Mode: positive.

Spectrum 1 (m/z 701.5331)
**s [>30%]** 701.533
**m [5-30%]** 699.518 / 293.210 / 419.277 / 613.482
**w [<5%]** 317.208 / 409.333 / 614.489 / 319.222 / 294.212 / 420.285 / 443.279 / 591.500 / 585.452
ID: Best ion formula, uncertain: C41H74NaO7+. Class: Glycerolipids. Confidence 0.82. It comes off at 709 s.
Peak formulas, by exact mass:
- 701.533 precursor
- 614.489 C37H67NaO5+•
- 591.500 C37H67O5+ (loss of C4H7NaO2)
- 585.452 C35H62NaO5+ (loss of C6H12O2)
- 443.279 C25H40NaO5+
- 419.277 C23H40NaO5+
- 409.333 C25H45O4+
- 317.208 C18H30NaO3+
- 293.210 C16H30NaO3+

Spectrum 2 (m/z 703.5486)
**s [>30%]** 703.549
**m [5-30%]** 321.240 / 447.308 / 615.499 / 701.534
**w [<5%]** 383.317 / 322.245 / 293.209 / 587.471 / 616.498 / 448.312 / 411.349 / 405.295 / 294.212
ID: Best ion formula, uncertain: C41H76NaO7+. It comes off at 742 s.
Peak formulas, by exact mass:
- 703.549 precursor
- 615.499 C39H67O5+ (loss of C2H9NaO2)
- 447.308 C25H44NaO5+
- 411.349 C25H47O4+
- 383.317 C23H43O4+
- 321.240 C18H34NaO3+
- 293.209 C16H30NaO3+

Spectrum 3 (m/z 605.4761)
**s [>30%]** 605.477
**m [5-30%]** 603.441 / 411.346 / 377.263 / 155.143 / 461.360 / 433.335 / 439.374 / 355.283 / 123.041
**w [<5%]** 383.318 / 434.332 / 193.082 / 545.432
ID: Best ion formula, uncertain: C35H66NaO6+. It comes off at 751 s.

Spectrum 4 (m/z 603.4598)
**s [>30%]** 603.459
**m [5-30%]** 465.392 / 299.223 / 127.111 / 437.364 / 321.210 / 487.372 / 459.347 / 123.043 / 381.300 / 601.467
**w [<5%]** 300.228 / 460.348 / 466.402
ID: Best ion formula, uncertain: C35H64NaO6+. It comes off at 716 s.
Peak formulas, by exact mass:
- 603.459 precursor
- 465.392 C27H54NaO4+ (loss of C8H10O2)
- 459.347 C27H48NaO4+ (loss of C8H16O2)
- 437.364 C27H49O4+ (loss of C8H15NaO2)
- 381.300 C23H41O4+
- 299.223 C17H31O4+
- 127.111 C8H15O+

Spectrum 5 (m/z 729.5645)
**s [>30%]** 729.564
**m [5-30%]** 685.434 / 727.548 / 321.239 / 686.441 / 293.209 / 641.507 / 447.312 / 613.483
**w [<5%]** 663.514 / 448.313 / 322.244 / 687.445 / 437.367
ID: Best ion formula, uncertain: C43H78NaO7+. This scan alone may not settle the call. It comes off at 742 s.

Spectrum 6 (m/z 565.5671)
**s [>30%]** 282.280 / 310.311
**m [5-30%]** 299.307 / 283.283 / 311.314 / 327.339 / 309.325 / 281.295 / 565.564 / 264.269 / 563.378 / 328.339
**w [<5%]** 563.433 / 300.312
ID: [M+H]+ of C36H72N2O2; a weak lead is N-[2-(hexadecanoylamino)ethyl]octadecanamide, CCCCCCCCCCCCCCCCCC(=O)NCCNC(=O)CCCCCCCCCCCCCCC or something close to it. Class: Fatty Acyls. Confidence 0.52. It comes off at 692 s.
Peak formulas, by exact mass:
- 565.564 precursor
- 327.339 C20H43N2O+
- 310.311 C20H40NO+
- 299.307 C18H39N2O+
- 282.280 C18H36NO+
- 281.295 C18H37N2+
- 264.269 C18H34N+
Candidates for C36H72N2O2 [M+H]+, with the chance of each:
- N-[2-(hexadecanoylamino)ethyl]octadecanamide, CCCCCCCCCCCCCCCCCC(=O)NCCNC(=O)CCCCCCCCCCCCCCC: 0.48
- other: 0.52

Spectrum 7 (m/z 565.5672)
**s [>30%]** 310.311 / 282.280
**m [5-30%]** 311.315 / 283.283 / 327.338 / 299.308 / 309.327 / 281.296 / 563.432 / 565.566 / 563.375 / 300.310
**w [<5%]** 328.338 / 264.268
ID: [M+H]+ of C36H72N2O2; a weak lead is N-[2-(hexadecanoylamino)ethyl]octadecanamide, CCCCCCCCCCCCCCCCCC(=O)NCCNC(=O)CCCCCCCCCCCCCCC or something close to it. Confidence 0.52. It comes off at 693 s.
Peak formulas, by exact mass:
- 565.566 precursor
- 327.338 C20H43N2O+
- 310.311 C20H40NO+
- 309.327 C20H41N2+
- 282.280 C18H36NO+
- 281.296 C18H37N2+
Candidates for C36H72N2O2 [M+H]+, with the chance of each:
- N-[2-(hexadecanoylamino)ethyl]octadecanamide, CCCCCCCCCCCCCCCCCC(=O)NCCNC(=O)CCCCCCCCCCCCCCC: 0.48
- other: 0.52

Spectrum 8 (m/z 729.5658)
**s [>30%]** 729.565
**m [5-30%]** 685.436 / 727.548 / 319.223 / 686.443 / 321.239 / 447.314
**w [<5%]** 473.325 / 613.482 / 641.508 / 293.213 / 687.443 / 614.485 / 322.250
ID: Best ion formula, uncertain: C43H78NaO7+. This scan alone may not settle the call. It comes off at 747 s.

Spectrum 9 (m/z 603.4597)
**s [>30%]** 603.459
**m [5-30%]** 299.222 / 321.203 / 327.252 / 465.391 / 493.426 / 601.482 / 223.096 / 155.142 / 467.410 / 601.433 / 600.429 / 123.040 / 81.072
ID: Best ion formula, uncertain: C35H64NaO6+. It comes off at 717 s.
Peak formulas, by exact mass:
- 603.459 precursor
- 493.426 C31H57O4+ (loss of C4H7NaO2)
- 467.410 C29H55O4+ (loss of C6H9NaO2)
- 465.391 C27H54NaO4+ (loss of C8H10O2)
- 327.252 C17H36NaO4+
- 299.222 C17H31O4+
- 223.096 C12H15O4+
- 155.142 C10H19O+

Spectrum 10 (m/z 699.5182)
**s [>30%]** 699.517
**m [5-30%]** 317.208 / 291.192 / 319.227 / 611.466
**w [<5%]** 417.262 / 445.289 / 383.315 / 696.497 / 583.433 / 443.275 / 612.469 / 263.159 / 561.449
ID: Best ion formula, uncertain: C41H72NaO7+. It comes off at 696 s.

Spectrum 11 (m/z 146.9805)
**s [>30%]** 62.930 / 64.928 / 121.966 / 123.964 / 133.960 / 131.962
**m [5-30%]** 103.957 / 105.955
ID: Reads as inorganic or metal-containing ion. Confidence 0.80. It comes off at 743 s.

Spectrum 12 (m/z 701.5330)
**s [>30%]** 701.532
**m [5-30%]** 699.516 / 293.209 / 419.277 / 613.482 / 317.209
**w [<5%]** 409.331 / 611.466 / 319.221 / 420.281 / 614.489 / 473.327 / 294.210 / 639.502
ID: Best ion formula, uncertain: C41H74NaO7+. Confidence 0.82. It comes off at 708 s.
Peak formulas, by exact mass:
- 701.532 precursor
- 419.277 C23H40NaO5+
- 317.209 C18H30NaO3+
- 293.209 C16H30NaO3+

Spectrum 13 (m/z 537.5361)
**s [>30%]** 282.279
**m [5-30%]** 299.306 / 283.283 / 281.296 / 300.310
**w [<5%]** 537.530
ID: [M+H]+ of C34H68N2O2; a weak lead is N-[2-(hexadecanoylamino)ethyl]hexadecanamide, CCCCCCCCCCCCCCCC(=O)NCCNC(=O)CCCCCCCCCCCCCCC or something close to it. Class: Fatty Acyls. Confidence 0.68. It comes off at 725 s.
Peak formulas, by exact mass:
- 537.530 precursor
- 299.306 C18H39N2O+
- 282.279 C18H36NO+
- 281.296 C18H37N2+
Candidates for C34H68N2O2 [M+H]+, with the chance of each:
- N-[2-(hexadecanoylamino)ethyl]hexadecanamide, CCCCCCCCCCCCCCCC(=O)NCCNC(=O)CCCCCCCCCCCCCCC: 0.68
- other: 0.32

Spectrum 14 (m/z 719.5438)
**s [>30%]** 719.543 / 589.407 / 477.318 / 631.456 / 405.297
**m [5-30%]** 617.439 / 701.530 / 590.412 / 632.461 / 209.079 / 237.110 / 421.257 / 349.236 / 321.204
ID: Best ion formula, uncertain: C41H76NaO8+. This ion alone may not settle the call. Confidence 0.68. It comes off at 704 s.
Peak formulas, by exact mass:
- 719.543 precursor
- 632.461 C36H65NaO7+•
- 631.456 C36H64NaO7+ (loss of C5H12O)
- 617.439 C35H62NaO7+ (loss of C6H14O)
- 589.407 C33H58NaO7+ (loss of C8H18O)
- 477.318 C26H46NaO6+
- 421.257 C22H38NaO6+
- 405.297 C23H42NaO4+
- 349.236 C19H34NaO4+
- 321.204 C17H30NaO4+
- 237.110 C11H18NaO4+
- 209.079 C9H14NaO4+

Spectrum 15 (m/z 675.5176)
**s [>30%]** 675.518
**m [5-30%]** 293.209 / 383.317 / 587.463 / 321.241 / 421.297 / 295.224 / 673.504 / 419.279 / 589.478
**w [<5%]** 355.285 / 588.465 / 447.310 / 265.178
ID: Best ion formula, uncertain: C39H72NaO7+. It comes off at 710 s.
Peak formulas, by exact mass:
- 675.518 precursor
- 447.310 C25H44NaO5+
- 419.279 C23H40NaO5+
- 383.317 C23H43O4+
- 355.285 C21H39O4+
- 321.241 C18H34NaO3+
- 295.224 C16H32NaO3+
- 293.209 C16H30NaO3+
- 265.178 C14H26NaO3+

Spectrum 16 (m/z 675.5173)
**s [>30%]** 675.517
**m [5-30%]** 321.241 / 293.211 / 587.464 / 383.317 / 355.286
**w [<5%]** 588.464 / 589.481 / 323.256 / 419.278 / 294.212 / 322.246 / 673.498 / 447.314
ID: Best ion formula, uncertain: C39H72NaO7+. It comes off at 712 s.
Peak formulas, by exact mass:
- 675.517 precursor
- 589.481 C35H66NaO5+ (loss of C4H6O2)
- 587.464 C35H64NaO5+ (loss of C4H8O2)
- 419.278 C23H40NaO5+
- 383.317 C23H43O4+
- 355.286 C21H39O4+
- 323.256 C18H36NaO3+
- 321.241 C18H34NaO3+
- 293.211 C18H29O3+

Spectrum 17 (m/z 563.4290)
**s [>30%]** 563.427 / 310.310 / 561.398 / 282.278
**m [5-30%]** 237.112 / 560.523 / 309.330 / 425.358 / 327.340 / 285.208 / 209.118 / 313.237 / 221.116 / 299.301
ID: The ion is C32H60NaO6+. This scan alone may not settle the call. It comes off at 698 s.

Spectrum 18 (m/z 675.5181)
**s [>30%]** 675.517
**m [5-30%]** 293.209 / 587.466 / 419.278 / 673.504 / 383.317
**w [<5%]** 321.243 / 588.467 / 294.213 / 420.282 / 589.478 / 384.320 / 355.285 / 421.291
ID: Best ion formula, uncertain: C39H72NaO7+. It comes off at 707 s.
Peak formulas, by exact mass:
- 675.517 precursor
- 419.278 C23H40NaO5+
- 383.317 C23H43O4+
- 355.285 C21H39O4+
- 321.243 C20H33O3+
- 293.209 C16H30NaO3+

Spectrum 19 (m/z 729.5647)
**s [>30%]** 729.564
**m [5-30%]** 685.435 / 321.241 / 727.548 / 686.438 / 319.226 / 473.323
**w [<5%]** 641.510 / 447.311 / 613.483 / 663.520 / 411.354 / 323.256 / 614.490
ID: Best ion formula, uncertain: C43H78NaO7+. This scan alone may not settle the call. It comes off at 748 s.

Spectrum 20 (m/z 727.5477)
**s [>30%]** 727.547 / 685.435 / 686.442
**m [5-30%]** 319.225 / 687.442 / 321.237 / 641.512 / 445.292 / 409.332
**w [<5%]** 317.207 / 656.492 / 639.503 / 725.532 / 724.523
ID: Best ion formula, uncertain: C43H76NaO7+. It comes off at 726 s.

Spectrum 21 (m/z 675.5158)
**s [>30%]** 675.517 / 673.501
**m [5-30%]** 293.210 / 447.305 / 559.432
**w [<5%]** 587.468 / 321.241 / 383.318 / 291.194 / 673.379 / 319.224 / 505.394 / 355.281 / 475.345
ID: Best ion formula, uncertain: C39H72NaO7+. This scan alone may not settle the call. It comes off at 701 s.

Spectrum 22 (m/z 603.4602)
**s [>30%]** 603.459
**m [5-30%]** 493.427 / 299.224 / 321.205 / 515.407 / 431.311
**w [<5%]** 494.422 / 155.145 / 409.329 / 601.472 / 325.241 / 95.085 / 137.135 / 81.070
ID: Best ion formula, uncertain: C35H64NaO6+. The call may need more than this one scan. It comes off at 722 s.

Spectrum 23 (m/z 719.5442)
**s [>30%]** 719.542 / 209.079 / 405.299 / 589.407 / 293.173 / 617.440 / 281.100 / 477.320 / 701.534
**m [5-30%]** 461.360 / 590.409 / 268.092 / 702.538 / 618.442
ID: Best ion formula, uncertain: C41H76NaO8+. Confidence 0.54. It comes off at 707 s.
Peak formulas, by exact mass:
- 719.542 precursor
- 701.534 C41H74NaO7+ (loss of H2O)
- 617.440 C35H62NaO7+ (loss of C6H14O)
- 589.407 C33H58NaO7+ (loss of C8H18O)
- 477.320 C26H46NaO6+
- 461.360 C27H50NaO4+
- 293.173 C15H26NaO4+
- 281.100 C12H18NaO6+
- 209.079 C9H14NaO4+

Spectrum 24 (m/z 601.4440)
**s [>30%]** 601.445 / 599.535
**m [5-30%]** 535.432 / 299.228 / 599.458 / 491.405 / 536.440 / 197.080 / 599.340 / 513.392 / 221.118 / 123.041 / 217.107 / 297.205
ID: The ion is C35H62NaO6+. This scan alone may not settle the call. It comes off at 693 s.

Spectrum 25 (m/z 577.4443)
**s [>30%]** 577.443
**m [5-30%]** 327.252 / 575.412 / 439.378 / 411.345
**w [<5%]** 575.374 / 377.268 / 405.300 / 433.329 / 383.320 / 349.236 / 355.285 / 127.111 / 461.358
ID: C33H62NaO6+; most likely C33H62O6 as [M+Na]+. No structure assigned. It comes off at 711 s.

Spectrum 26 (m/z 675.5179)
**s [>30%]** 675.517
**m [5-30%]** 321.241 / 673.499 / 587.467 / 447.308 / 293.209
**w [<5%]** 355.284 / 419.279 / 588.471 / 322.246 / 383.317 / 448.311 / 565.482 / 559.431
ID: Best ion formula, uncertain: C39H72NaO7+. It comes off at 704 s.
Peak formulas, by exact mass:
- 675.517 precursor
- 447.308 C25H44NaO5+
- 383.317 C23H43O4+
- 355.284 C21H39O4+
- 321.241 C18H34NaO3+
- 293.209 C16H30NaO3+

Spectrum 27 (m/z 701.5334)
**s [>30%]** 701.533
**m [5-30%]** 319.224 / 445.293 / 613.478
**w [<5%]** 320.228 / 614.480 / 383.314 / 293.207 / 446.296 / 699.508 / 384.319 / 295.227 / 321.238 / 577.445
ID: Best ion formula, uncertain: C41H74NaO7+. It comes off at 714 s.
Peak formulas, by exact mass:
- 701.533 precursor
- 577.445 C33H62NaO6+ (loss of C8H12O)
- 445.293 C25H42NaO5+
- 383.314 C21H44NaO4+
- 319.224 C18H32NaO3+
- 295.227 C18H31O3+

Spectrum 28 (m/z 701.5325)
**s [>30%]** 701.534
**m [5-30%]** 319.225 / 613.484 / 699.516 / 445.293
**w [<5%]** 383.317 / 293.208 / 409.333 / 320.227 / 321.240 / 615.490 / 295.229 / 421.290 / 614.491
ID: Best ion formula, uncertain: C41H74NaO7+. It comes off at 713 s.
Peak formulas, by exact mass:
- 701.534 precursor
- 614.491 C39H66O5+•
- 613.484 C39H65O5+ (loss of C2H9NaO2)
- 445.293 C25H42NaO5+
- 409.333 C25H45O4+
- 383.317 C23H43O4+
- 321.240 C18H34NaO3+
- 319.225 C18H32NaO3+

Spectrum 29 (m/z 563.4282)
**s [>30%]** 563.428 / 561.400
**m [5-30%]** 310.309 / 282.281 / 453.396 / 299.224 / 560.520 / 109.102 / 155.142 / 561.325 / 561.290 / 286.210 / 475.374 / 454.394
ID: The ion is C32H60NaO6+. This scan alone may not settle the call. It comes off at 701 s.

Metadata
Source given for the study: food metagenome
Instrument: maXis
Preparation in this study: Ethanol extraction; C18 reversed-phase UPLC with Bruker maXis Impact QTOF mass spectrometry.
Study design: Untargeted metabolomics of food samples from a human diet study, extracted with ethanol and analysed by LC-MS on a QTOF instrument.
Run details: method: C18 RP-UPLC, Bruker maXis Impact QTOF; material: food; extract: ethanol
Data set: ONR - Human Diet - QTOF
Accession: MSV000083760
